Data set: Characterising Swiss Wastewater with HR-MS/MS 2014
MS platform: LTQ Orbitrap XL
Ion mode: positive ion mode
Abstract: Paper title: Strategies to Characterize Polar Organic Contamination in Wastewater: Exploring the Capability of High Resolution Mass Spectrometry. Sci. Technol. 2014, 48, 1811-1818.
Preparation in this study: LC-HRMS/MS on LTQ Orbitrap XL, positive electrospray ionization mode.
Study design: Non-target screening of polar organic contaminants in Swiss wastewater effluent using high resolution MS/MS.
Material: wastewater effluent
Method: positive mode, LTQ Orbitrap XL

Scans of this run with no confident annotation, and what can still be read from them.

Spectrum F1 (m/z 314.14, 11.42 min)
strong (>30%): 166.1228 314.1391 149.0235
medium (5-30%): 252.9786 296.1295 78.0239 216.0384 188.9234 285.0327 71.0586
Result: Unknown.

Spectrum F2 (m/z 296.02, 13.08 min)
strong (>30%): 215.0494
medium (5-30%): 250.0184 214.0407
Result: Unassigned.

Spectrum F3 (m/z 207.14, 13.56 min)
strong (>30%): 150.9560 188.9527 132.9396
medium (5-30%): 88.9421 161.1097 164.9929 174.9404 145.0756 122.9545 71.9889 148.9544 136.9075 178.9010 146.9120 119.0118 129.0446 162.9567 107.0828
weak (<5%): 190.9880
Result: No confident match or formula.
